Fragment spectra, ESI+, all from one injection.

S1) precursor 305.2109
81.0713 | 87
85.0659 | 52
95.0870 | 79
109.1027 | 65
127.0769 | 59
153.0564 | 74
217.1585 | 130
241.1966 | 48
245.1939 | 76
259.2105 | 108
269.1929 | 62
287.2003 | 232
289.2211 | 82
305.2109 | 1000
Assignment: The ion is C19H29O3+. RT 5.2 min.

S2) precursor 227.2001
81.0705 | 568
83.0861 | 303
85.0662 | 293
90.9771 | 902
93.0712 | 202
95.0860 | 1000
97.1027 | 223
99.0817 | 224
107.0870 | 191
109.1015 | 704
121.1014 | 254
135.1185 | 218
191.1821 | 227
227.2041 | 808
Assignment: Small ions: 109.1015 C8H13+, 95.0860 C7H11+, 83.0861 C6H11+, 81.0705 C6H9+. RT 5.2 min.

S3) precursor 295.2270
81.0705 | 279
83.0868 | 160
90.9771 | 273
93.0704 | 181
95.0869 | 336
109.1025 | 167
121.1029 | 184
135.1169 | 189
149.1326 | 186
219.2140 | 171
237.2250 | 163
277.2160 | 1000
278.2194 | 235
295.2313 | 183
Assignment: The ion is C18H31O3+. This scan alone may not settle the call. RT 5.2 min.

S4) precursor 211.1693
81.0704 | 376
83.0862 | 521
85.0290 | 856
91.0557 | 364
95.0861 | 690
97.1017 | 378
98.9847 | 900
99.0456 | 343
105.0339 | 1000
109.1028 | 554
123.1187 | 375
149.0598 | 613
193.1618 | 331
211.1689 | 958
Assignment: The ion is C13H23O2+. This scan alone may not settle the call. RT 5.2 min.

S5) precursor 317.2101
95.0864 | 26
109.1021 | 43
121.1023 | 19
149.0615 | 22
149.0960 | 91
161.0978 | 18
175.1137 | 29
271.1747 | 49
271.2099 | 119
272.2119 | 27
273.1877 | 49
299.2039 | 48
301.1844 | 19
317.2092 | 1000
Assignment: Small ions: 121.1023 C9H13+, 109.1021 C8H13+, 95.0864 C7H11+. RT 5.2 min.

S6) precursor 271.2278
81.0704 | 538 (C6H9+)
83.0861 | 455 (C6H11+)
90.0555 | 922
95.0860 | 1000 (C7H11+)
97.1016 | 355 (C7H13+)
109.1015 | 660 (C8H13+)
111.1171 | 232 (C8H15+)
121.1029 | 212
123.1170 | 339 (C9H15+)
135.0821 | 166
135.1168 | 230 (C10H15+)
137.1325 | 185 (C10H17+)
235.2095 | 163
271.2282 | 434 (C16H31O3+ (precursor))
Assignment: Ion C16H31O3+, likely [M+H]+ of C16H30O3; structure open. RT 5.2 min.

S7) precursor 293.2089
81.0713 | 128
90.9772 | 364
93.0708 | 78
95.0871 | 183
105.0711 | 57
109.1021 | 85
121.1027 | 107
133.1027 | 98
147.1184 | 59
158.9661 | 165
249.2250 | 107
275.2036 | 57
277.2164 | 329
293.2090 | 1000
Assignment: Tentative composition C16H30NaO3+. Another ion of the same compound would help confirm this. RT 5.2 min.

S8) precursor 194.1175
81.0713 | 22
89.0602 | 67
95.0504 | 19
95.0866 | 13
107.0507 | 34
107.0873 | 34
113.9654 | 66
121.1029 | 26
131.9761 | 23
135.0441 | 521 (C8H7O2+ (loss of C3H9N))
135.1181 | 21 (C10H15+ (loss of CHNO2))
136.0475 | 59
177.1665 | 36
194.1174 | 1000 (C11H16NO2+ (precursor))
Assignment: The ion is C11H16NO2+. This scan alone may not settle the call. RT 5.2 min.

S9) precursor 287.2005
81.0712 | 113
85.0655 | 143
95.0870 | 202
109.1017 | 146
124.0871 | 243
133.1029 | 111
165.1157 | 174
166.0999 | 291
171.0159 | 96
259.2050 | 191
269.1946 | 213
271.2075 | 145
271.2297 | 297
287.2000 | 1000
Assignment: Small ions: 124.0871 C6H10N3+, 109.1017 C8H13+, 85.0655 C5H9O+. RT 5.3 min.

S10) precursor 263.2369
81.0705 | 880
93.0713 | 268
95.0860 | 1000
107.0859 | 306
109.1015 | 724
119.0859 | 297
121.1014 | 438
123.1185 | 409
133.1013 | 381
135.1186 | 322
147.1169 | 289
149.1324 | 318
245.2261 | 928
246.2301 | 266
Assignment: Small ions: 149.1324 C11H17+, 147.1169 C11H15+, 133.1013 C10H13+, 121.1014 C9H13+, 119.0859 C9H11+, 109.1015 C8H13+, 107.0859 C8H11+, 95.0860 C7H11+, 81.0705 C6H9+. RT 5.3 min.

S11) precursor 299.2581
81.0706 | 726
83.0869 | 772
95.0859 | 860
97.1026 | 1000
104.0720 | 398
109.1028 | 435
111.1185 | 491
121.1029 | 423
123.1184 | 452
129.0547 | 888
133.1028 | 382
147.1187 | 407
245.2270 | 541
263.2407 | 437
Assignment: The ion is C18H35O3+. Another ion of the same compound would help confirm this. RT 5.4 min.

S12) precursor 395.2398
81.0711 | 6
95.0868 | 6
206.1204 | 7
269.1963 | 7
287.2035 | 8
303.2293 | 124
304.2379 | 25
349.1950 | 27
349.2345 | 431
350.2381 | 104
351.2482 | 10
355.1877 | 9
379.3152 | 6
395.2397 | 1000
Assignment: Formula candidates: C17H35N2O8+ (score 0.12, explains 47%). RT 5.4 min.

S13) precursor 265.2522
81.0704 | 594 (C6H9+)
83.0861 | 503 (C6H11+)
95.0859 | 714 (C7H11+)
97.1016 | 532 (C7H13+)
98.9845 | 567
109.1015 | 462 (C8H13+)
121.1014 | 346 (C9H13+)
123.1169 | 266 (C9H15+)
135.1168 | 416 (C10H15+)
149.1325 | 285 (C11H17+)
155.0876 | 361
225.1271 | 1000
247.2417 | 469
265.2522 | 917 (C18H33O+ (precursor))
Assignment: The ion is C18H33O+. RT 5.4 min.

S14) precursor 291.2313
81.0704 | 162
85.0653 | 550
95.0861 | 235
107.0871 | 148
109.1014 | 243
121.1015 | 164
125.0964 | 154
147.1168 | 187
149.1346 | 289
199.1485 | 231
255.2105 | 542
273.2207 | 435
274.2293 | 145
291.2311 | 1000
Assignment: Neutral losses: 2 H2O to 255.2105. Small ions: 147.1168 C11H15+, 125.0964 C8H13O+, 121.1015 C9H13+, 109.1014 C8H13+, 95.0861 C7H11+, 85.0653 C5H9O+, 81.0704 C6H9+. RT 5.4 min.

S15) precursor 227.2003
81.0704 | 528 (C6H9+)
83.0861 | 984 (C6H11+)
85.1025 | 309 (C6H13+)
93.0703 | 328 (C7H9+)
95.0859 | 773 (C7H11+)
97.1016 | 957 (C7H13+)
107.0858 | 468 (C8H11+)
109.1014 | 587 (C8H13+)
111.1172 | 529 (C8H15+)
121.1013 | 528 (C9H13+)
135.1168 | 641
149.1326 | 325 (C11H17+ (loss of C3H10O2))
191.1792 | 1000
209.1897 | 622
Assignment: Ion C14H27O2+, likely [M+H]+ of C14H26O2; structure open. RT 5.5 min.
Ranked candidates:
  delta-Tetradecalactone, CCCCCCCCCC1CCCC(=O)O1 as [M+H]+, p=0.25
  gamma-Tetradecalactone, CCCCCCCCCCC1CCC(=O)O1 as [M+H]+, p=0.07
  hydroxytetradecanoate, CCCCCCCCCCCC(O)CC(=O)O as [M+H-H2O]+, p=0.06
  none of these, p=0.62

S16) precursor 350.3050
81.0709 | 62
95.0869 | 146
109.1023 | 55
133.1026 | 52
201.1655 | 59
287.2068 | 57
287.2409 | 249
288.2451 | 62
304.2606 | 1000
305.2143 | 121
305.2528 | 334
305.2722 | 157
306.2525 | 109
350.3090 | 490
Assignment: Ion C22H40NO2+, likely [M+NH4]+ of C22H36O2; structure open. RT 5.5 min.

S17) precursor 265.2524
81.0704 | 485 (C6H9+)
83.0861 | 459 (C6H11+)
93.0703 | 186 (C7H9+)
95.0860 | 607 (C7H11+)
97.1015 | 410 (C7H13+)
107.0858 | 211 (C8H11+)
109.1015 | 400 (C8H13+)
111.1170 | 192 (C8H15+)
121.1013 | 373 (C9H13+)
123.1169 | 185 (C9H15+)
135.1168 | 349 (C10H15+)
149.1324 | 269 (C11H17+)
247.2418 | 517
265.2522 | 1000 (C18H33O+ (precursor))
Assignment: The ion is C18H33O+. RT 5.5 min.

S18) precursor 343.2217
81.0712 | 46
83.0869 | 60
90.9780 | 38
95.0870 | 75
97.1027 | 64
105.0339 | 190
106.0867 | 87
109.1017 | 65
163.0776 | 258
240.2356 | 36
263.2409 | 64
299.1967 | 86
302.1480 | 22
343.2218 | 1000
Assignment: Small ions: 109.1017 C8H13+, 106.0867 C4H12NO2+. RT 5.5 min.

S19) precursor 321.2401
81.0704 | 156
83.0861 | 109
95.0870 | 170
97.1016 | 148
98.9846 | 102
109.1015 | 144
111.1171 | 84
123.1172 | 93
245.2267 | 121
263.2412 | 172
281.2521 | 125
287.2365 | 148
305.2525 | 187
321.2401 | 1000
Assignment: Ion C18H34NaO3+, likely [M+Na]+ of C18H34O3; structure open. RT 5.6 min.

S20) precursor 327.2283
81.0712 | 48 (C6H9+)
83.0868 | 53 (C6H11+)
89.0610 | 37
95.0172 | 41
95.0871 | 55
97.1026 | 35 (C7H13+)
109.1026 | 54 (C8H13+)
111.1179 | 20 (C8H15+)
123.1181 | 20 (C9H15+)
133.0873 | 21
264.8761 | 34
282.2831 | 20
310.3112 | 73
327.2285 | 1000 (C17H31N2O4+ (precursor))
Assignment: Tentative composition C17H31N2O4+. The call may need more than this one scan. RT 5.6 min.

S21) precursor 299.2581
81.0704 | 800 (C6H9+)
83.0860 | 854 (C6H11+)
95.0859 | 893 (C7H11+)
97.1016 | 1000 (C7H13+)
109.1014 | 706 (C8H13+)
111.1171 | 442 (C8H15+)
121.1013 | 319 (C9H13+)
123.1169 | 399 (C9H15+)
133.1011 | 341 (C10H13+)
147.1167 | 322 (C11H15+)
161.1345 | 277
245.2260 | 654
263.2365 | 543
283.2629 | 583
Assignment: Ion C18H35O3+, likely [M+H]+ of C18H34O3; structure open. RT 5.6 min.
Ranked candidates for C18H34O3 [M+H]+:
  FA 18:1+1O, CCCCCCCCC1OC1CCCCCCCC(=O)O, p=0.31
  10-Oxooctadecanoic acid, CCCCCCCCC(=O)CCCCCCCCC(=O)O, p=0.05
  12-Oxooctadecanoic acid, CCCCCCC(=O)CCCCCCCCCCC(=O)O, p=0.04
  none of these, p=0.60

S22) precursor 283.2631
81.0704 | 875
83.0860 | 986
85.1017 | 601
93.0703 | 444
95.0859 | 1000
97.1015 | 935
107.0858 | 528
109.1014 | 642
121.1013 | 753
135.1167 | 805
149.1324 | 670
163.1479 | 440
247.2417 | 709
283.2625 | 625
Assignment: Formula candidates: C18H35O2+ (score 0.88, explains 73%). If right, neutral C18H34O2, [M+H]+. If C18H35O2+: main product ions: 149.1324 C11H17+, 135.1167 C10H15+, 121.1013 C9H13+, 109.1014 C8H13+, 107.0858 C8H11+, 97.1015 C7H13+, 95.0859 C7H11+, 93.0703 C7H9+, 85.1017 C6H13+, 83.0860 C6H11+, 81.0704 C6H9+. RT 5.6 min.

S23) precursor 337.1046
81.0704 | 143 (C6H9+)
83.0860 | 216 (C6H11+)
95.0859 | 219 (C7H11+)
97.1015 | 193 (C7H13+)
109.1014 | 132 (C8H13+)
111.0818 | 83 (C7H11O+)
111.1184 | 98
114.0929 | 75
121.1014 | 88 (C9H13+)
123.1169 | 85
135.1169 | 113 (C10H15+)
149.1345 | 92
321.3213 | 90
337.1041 | 1000 (C18H18NaO5+ (precursor))
Assignment: [M+Na]+ of C18H18O5, probably Diethylene glycol dibenzoate, O=C(OCCOCCOC(=O)c1ccccc1)c1ccccc1. Another ion of the same compound would help confirm this. RT 5.7 min.

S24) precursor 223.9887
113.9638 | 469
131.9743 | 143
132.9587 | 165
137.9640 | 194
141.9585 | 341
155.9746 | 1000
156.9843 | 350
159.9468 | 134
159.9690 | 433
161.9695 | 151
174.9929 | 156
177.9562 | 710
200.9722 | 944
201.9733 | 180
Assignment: Likely inorganic or metal-containing ion. RT 5.7 min.

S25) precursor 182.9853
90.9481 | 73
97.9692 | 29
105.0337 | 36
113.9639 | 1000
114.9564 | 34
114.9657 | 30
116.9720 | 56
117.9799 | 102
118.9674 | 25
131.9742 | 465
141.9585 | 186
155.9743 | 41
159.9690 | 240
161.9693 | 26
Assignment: Likely inorganic or metal-containing ion. RT 5.7 min.

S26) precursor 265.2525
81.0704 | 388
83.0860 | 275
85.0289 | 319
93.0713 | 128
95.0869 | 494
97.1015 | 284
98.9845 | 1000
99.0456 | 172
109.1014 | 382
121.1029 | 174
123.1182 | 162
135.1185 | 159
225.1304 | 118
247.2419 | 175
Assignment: Small ions: 109.1014 C8H13+, 97.1015 C7H13+, 83.0860 C6H11+, 81.0704 C6H9+. RT 5.7 min.

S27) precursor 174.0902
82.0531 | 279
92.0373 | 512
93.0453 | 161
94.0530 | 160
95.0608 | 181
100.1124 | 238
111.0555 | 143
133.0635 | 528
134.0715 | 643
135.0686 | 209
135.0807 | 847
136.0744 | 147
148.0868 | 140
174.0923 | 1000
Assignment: Small ions: 134.0715 C7H8N3+, 100.1124 C6H14N+. RT 5.8 min.

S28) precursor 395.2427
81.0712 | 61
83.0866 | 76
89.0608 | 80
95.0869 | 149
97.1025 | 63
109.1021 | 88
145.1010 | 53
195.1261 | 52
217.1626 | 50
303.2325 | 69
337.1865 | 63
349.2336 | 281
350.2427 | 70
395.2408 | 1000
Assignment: Small ions: 109.1021 C8H13+, 89.0608 C4H9O2+, 83.0866 C6H11+. RT 5.8 min.

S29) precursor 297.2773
81.0704 | 1000 (C6H9+)
83.0869 | 809 (C6H11+)
93.0712 | 269 (C7H9+)
95.0861 | 963 (C7H11+)
97.1027 | 673
107.0871 | 421
109.1015 | 618 (C8H13+)
111.1183 | 314 (C8H15+)
121.1030 | 325
123.1186 | 338
135.1184 | 289 (C10H15+)
149.1347 | 292
163.1503 | 321
256.2634 | 802
Assignment: Tentative composition C19H37O2+. May be an in-source fragment. RT 5.8 min.

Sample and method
Mass spectrometer: Q Exactive
Study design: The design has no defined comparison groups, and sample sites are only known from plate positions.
Run type: blank
Method: Q Exactive, data-dependent MS/MS
Dataset: Wide MS Course Human Habitat Group 1
